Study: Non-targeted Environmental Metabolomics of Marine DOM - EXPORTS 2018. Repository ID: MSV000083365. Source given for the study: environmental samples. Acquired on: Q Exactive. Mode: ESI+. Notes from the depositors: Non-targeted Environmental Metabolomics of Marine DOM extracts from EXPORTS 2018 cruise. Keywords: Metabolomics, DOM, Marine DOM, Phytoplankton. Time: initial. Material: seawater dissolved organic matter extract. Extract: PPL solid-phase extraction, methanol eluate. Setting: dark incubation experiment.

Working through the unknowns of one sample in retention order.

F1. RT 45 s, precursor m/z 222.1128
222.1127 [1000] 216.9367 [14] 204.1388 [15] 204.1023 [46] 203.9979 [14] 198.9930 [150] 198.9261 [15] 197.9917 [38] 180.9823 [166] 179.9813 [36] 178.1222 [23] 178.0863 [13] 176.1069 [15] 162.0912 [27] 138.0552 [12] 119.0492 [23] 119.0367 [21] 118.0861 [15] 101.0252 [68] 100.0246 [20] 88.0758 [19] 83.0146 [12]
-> Ion formula probably C12H16NO3+. A better scan would help confirm this.

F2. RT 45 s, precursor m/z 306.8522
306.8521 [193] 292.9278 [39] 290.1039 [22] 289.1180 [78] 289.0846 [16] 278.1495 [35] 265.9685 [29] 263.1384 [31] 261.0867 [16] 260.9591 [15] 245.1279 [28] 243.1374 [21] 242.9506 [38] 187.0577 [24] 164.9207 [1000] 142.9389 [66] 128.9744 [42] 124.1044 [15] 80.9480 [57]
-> Reads as inorganic or metal-containing ion. Estimated probability 0.80.

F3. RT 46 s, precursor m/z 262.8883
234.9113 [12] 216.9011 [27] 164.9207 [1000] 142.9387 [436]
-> Reads as inorganic or metal-containing ion. Estimated probability 0.80.

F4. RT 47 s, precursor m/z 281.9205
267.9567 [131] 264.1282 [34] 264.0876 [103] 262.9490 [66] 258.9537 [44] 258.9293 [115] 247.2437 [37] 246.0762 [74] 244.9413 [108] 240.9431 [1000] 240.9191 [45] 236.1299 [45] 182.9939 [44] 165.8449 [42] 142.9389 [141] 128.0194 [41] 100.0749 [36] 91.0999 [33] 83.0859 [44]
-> Reads as inorganic or metal-containing ion. Estimated probability 0.80.

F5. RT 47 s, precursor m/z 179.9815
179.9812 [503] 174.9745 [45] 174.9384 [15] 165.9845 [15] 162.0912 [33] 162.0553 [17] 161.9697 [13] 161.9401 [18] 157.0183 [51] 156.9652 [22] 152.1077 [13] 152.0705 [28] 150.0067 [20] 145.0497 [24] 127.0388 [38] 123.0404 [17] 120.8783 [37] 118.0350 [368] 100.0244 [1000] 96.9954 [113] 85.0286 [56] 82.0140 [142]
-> Mass differences fit SO3 to 100.0244.

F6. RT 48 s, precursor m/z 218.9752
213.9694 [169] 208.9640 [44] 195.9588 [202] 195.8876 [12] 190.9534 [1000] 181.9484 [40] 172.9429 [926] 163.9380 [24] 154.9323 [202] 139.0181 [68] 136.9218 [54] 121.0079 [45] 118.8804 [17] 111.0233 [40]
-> Reads as inorganic or metal-containing ion. Estimated probability 0.80.

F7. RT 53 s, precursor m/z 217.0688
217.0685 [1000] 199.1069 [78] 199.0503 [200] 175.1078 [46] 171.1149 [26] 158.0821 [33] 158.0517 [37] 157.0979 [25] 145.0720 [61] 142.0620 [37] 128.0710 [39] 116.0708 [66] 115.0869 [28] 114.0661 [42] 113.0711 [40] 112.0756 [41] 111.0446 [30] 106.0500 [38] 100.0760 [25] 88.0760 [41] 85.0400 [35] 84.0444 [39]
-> Ion formula probably C7H14NaO6+. Another ion of the same compound would help confirm this.

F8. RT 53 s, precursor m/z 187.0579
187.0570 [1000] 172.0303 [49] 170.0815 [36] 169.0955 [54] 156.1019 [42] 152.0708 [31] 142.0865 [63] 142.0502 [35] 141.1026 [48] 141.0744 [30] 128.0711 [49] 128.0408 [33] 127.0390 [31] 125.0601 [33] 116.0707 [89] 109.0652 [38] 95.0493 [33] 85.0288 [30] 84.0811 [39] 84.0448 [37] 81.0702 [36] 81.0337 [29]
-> Low-mass fragments fit 142.0502 C6H8NO3+, 84.0448 C4H6NO+. Often a marker: 84.0448 (glutamate or glutamine fragment); isomers are possible.

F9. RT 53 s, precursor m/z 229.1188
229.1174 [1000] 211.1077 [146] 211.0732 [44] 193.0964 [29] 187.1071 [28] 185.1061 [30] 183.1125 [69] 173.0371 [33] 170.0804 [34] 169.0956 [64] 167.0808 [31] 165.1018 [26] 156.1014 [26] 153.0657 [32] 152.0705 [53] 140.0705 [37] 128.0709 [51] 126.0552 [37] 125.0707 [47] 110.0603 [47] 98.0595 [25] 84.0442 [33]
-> Ion C10H17N2O4+, likely [M+H]+ of C10H16N2O4; structure open. Estimated probability 0.83.
Peak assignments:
84.0442 C4H6NO+
98.0595 C5H8NO+
110.0603 C6H8NO+
125.0707 C6H9N2O+
126.0552 C6H8NO2+
128.0709 C6H10NO2+
140.0705 C7H10NO2+ (loss of C3H7NO2)
152.0705 C8H10NO2+ (loss of C2H7NO2)
153.0657 C7H9N2O2+ (loss of C3H8O2)
156.1014 C8H14NO2+ (loss of C2H3NO2)
165.1018 C9H13N2O+ (loss of CH2O2 + H2O)
167.0808 C8H11N2O2+ (loss of C2H6O2)
170.0804 C8H12NO3+ (loss of C2H5NO)
183.1125 C9H15N2O2+ (loss of CH2O2)
187.1071 C8H15N2O3+ (loss of C2H2O)
193.0964 C10H13N2O2+ (loss of 2 H2O)
211.1077 C10H15N2O3+ (loss of H2O)
229.1174 precursor

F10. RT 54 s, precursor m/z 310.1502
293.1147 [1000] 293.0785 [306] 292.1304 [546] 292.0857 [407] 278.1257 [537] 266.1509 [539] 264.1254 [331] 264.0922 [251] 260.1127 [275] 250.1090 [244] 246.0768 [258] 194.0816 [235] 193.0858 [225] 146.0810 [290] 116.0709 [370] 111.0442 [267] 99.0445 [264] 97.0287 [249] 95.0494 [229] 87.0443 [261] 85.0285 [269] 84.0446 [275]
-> Ion formula C12H24NO8+; adduct and structure open. Another ion of the same compound would help confirm this.

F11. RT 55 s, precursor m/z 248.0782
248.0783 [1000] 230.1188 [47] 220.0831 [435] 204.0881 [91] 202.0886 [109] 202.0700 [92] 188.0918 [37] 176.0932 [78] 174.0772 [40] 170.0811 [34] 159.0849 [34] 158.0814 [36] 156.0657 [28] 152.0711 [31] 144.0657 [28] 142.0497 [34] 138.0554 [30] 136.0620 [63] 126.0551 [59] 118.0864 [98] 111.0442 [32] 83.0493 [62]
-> [M+H-H2O]+ of C10H11N5O4; best candidate, uncertain: 2-(7H-purin-6-ylamino)pentanedioic acid, O=C(O)CCC(Nc1ncnc2nc[nH]c12)C(=O)O. Estimated probability 0.52.
Peak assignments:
83.0493 C5H7O+
111.0442 C6H7O2+
126.0551 C6H8NO2+
136.0620 C5H6N5+
138.0554 C7H8NO2+
142.0497 C6H8NO3+
152.0711 C8H10NO2+ (loss of C2N4O)
174.0772 C8H8N5+ (loss of C2H2O3)
176.0932 C8H10N5+ (loss of C2O3)
204.0881 C9H10N5O+ (loss of CO2)
220.0831 C9H10N5O2+ (loss of CO)
248.0783 precursor
Structure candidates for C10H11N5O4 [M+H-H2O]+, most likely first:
2-(7H-purin-6-ylamino)pentanedioic acid, O=C(O)CCC(Nc1ncnc2nc[nH]c12)C(=O)O, p=0.52
other, p=0.48

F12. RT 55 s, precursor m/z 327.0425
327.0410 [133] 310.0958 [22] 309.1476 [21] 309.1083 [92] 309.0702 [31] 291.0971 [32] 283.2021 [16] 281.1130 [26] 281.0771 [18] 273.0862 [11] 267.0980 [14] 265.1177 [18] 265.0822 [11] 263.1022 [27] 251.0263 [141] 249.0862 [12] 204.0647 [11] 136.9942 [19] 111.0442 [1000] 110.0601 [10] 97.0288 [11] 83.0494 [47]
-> Ranked ion formulas (unconfirmed): C18H12ClO4+ (42% of fragment height). Low-mass fragments fit 111.0442 C6H7O2+.

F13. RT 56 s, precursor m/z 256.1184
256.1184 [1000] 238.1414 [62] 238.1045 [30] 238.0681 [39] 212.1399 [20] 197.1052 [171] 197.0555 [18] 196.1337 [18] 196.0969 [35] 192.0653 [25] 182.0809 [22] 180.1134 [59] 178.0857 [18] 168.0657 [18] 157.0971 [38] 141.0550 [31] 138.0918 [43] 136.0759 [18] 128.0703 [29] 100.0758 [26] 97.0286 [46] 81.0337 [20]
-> Ion C12H18NO5+, likely [M+H]+ of C12H17NO5; structure open. Estimated probability 0.86.
Peak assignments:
81.0337 C5H5O+
97.0286 C5H5O2+
100.0758 C5H10NO+
128.0703 C6H10NO2+
136.0759 C8H10NO+
138.0918 C8H12NO+
141.0550 C7H9O3+
168.0657 C8H10NO3+ (loss of C4H8O2)
178.0857 C10H12NO2+ (loss of C2H6O3)
182.0809 C9H12NO3+ (loss of C3H6O2)
192.0653 C10H10NO3+ (loss of C2H8O2)
196.0969 C10H14NO3+ (loss of C2H4O2)
197.1052 C10H15NO3+•
256.1184 precursor

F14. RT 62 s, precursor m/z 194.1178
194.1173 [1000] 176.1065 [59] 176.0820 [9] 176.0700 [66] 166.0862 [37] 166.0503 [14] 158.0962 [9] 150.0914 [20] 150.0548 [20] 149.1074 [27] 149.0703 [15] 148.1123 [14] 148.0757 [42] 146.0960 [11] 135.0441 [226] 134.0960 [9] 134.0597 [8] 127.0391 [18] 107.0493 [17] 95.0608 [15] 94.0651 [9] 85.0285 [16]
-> Ion C11H16NO2+, likely [M+H]+ of C11H15NO2; structure open. A better scan would help confirm this. Estimated probability 0.75.
Peak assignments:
85.0285 C4H5O2+
107.0493 C7H7O+ (loss of C4H9NO)
135.0441 C8H7O2+ (loss of C3H9N)
146.0960 C10H12N+ (loss of CH4O2)
148.0757 C9H10NO+ (loss of C2H6O)
148.1123 C10H14N+ (loss of CH2O2)
150.0548 C8H8NO2+ (loss of C3H8)
150.0914 C9H12NO+ (loss of C2H4O)
166.0862 C9H12NO2+ (loss of C2H4)
176.1065 C11H14NO+ (loss of H2O)
194.1173 precursor

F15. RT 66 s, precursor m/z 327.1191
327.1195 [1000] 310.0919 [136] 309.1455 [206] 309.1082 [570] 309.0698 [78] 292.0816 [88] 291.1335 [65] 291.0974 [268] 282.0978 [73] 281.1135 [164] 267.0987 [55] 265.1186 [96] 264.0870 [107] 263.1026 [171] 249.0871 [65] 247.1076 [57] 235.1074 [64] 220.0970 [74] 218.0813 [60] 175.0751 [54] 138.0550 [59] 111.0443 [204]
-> Ion C14H19N2O7+, likely [M+H]+ of C14H18N2O7; structure open. Estimated probability 0.74.
Peak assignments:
111.0443 C6H7O2+
138.0550 C7H8NO2+
175.0751 C11H11O2+
218.0813 C12H12NO3+
220.0970 C12H14NO3+
235.1074 C12H15N2O3+ (loss of C2H4O4)
247.1076 C13H15N2O3+ (loss of CH4O4)
249.0871 C12H13N2O4+ (loss of C2H6O3)
263.1026 C13H15N2O4+ (loss of CH2O2 + H2O)
264.0870 C13H14NO5+ (loss of CH5NO2)
265.1186 C13H17N2O4+ (loss of CH2O3)
267.0987 C12H15N2O5+ (loss of C2H4O2)
281.1135 C13H17N2O5+ (loss of CH2O2)
282.0978 C13H16NO6+ (loss of CH3NO)
291.0974 C14H15N2O5+ (loss of 2 H2O)
292.0816 C14H14NO6+ (loss of H2O + NH3)
309.1082 C14H17N2O6+ (loss of H2O)
310.0919 C14H16NO7+ (loss of NH3)
327.1195 precursor

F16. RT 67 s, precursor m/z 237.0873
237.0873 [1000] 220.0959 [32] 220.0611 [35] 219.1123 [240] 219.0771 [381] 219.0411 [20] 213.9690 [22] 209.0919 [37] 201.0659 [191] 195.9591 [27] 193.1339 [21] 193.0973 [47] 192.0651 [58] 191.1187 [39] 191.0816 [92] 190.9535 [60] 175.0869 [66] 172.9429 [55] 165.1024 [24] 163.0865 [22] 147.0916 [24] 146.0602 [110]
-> Ion C11H13N2O4+, likely [M+H]+ of C11H12N2O4; structure open. Estimated probability 0.80.
Peak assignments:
146.0602 C9H8NO+ (loss of C2H5NO3)
147.0916 C9H11N2+ (loss of C2H2O4)
163.0865 C9H11N2O+ (loss of C2H2O3)
165.1024 C9H13N2O+ (loss of C2O3)
175.0869 C10H11N2O+ (loss of CH2O3)
191.0816 C10H11N2O2+ (loss of CH2O2)
192.0651 C10H10NO3+ (loss of CH3NO)
193.0973 C10H13N2O2+ (loss of CO2)
201.0659 C11H9N2O2+ (loss of 2 H2O)
209.0919 C10H13N2O3+ (loss of CO)
219.0771 C11H11N2O3+ (loss of H2O)
220.0611 C11H10NO4+ (loss of NH3)
237.0873 precursor

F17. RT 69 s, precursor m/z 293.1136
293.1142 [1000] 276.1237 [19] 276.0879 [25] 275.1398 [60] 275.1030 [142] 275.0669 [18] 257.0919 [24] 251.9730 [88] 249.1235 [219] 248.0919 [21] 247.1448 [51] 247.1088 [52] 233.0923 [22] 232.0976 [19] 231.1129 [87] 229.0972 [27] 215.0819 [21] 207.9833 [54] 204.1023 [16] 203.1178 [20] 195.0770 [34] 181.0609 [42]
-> Ion C14H17N2O5+, likely [M+H]+ of C14H16N2O5; structure open. Estimated probability 0.71.
Peak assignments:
181.0609 C8H9N2O3+
195.0770 C9H11N2O3+ (loss of C5H6O2)
203.1178 C12H15N2O+ (loss of C2H2O4)
204.1023 C12H14NO2+ (loss of C2H3NO3)
215.0819 C12H11N2O2+ (loss of C2H6O3)
229.0972 C13H13N2O2+ (loss of CH2O2 + H2O)
231.1129 C13H15N2O2+ (loss of CH2O3)
232.0976 C13H14NO3+ (loss of CH3NO2)
233.0923 C12H13N2O3+ (loss of C2H4O2)
247.1088 C13H15N2O3+ (loss of CH2O2)
248.0919 C13H14NO4+ (loss of CH3NO)
249.1235 C13H17N2O3+ (loss of CO2)
257.0919 C14H13N2O3+ (loss of 2 H2O)
275.1030 C14H15N2O4+ (loss of H2O)
276.0879 C14H14NO5+ (loss of NH3)
293.1142 precursor

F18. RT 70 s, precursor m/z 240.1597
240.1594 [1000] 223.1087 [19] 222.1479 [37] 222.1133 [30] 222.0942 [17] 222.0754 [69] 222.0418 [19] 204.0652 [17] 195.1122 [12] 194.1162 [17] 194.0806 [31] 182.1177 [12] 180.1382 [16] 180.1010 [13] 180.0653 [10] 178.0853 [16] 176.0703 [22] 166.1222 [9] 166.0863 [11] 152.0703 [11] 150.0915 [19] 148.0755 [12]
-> Ion formula probably C13H22NO3+. A better scan would help confirm this.

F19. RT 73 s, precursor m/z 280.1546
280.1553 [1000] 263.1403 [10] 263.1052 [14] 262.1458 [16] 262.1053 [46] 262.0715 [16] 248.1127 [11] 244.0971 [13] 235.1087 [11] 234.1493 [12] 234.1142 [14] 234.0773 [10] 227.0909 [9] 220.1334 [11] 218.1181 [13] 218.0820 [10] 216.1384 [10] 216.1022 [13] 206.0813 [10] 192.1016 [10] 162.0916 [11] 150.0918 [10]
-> Ion formula probably C15H22NO4+. Estimated probability 0.81.
Peak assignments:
150.0918 C9H12NO+
162.0916 C10H12NO+
192.1016 C11H14NO2+ (loss of C4H8O2)
206.0813 C11H12NO3+ (loss of C4H10O)
216.1022 C13H14NO2+ (loss of C2H8O2)
216.1384 C14H18NO+ (loss of CH2O2 + H2O)
218.0820 C12H12NO3+ (loss of C3H10O)
218.1181 C13H16NO2+ (loss of C2H6O2)
220.1334 C13H18NO2+ (loss of C2H4O2)
234.1493 C14H20NO2+ (loss of CH2O2)
280.1553 precursor

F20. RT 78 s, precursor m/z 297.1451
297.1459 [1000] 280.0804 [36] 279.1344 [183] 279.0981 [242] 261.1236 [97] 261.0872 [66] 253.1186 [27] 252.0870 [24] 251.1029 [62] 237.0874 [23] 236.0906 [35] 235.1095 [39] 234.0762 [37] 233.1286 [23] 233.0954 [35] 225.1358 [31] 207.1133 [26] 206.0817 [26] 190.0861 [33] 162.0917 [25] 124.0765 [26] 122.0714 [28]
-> Ion formula probably C14H21N2O5+. Another ion of the same compound would help confirm this. Estimated probability 0.81.
Peak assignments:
124.0765 C7H10NO+
162.0917 C10H12NO+
190.0861 C11H12NO2+
206.0817 C11H12NO3+ (loss of C3H9NO2)
207.1133 C11H15N2O2+ (loss of C3H6O3)
225.1358 C12H19NO3+•
233.1286 C13H17N2O2+ (loss of CH2O2 + H2O)
234.0762 C12H12NO4+ (loss of C2H9NO)
237.0874 C11H13N2O4+ (loss of C3H8O)
251.1029 C12H15N2O4+ (loss of C2H6O)
252.0870 C12H14NO5+ (loss of C2H7N)
253.1186 C12H17N2O4+ (loss of C2H4O)
261.1236 C14H17N2O3+ (loss of 2 H2O)
279.1344 C14H19N2O4+ (loss of H2O)
297.1459 precursor

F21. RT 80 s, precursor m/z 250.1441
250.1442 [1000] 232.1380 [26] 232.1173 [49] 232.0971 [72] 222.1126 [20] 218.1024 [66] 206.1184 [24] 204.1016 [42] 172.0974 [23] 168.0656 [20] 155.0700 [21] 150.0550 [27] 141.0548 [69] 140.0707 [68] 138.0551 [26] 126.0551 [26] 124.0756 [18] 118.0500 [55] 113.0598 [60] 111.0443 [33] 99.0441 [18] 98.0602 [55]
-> Ion formula C14H20NO3+; adduct and structure open. Estimated probability 0.91.
Peak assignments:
98.0602 C5H8NO+
99.0441 C5H7O2+
111.0443 C6H7O2+
113.0598 C6H9O2+
118.0500 C4H8NO3+
124.0756 C7H10NO+
126.0551 C6H8NO2+
138.0551 C7H8NO2+
140.0707 C7H10NO2+
141.0548 C7H9O3+
150.0550 C8H8NO2+
155.0700 C8H11O3+ (loss of C6H9N)
168.0656 C8H10NO3+ (loss of C6H10)
172.0974 C8H14NO3+ (loss of C6H6)
204.1016 C12H14NO2+ (loss of C2H6O)
206.1184 C12H16NO2+ (loss of C2H4O)
222.1126 C12H16NO3+ (loss of C2H4)
250.1442 precursor

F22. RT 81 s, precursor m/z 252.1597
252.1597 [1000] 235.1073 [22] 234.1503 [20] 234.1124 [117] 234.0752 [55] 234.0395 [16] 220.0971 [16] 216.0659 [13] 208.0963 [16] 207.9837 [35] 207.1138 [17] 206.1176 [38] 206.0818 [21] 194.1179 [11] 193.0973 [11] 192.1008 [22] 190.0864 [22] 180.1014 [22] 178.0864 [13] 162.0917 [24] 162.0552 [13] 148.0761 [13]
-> Ion formula probably C14H22NO3+.
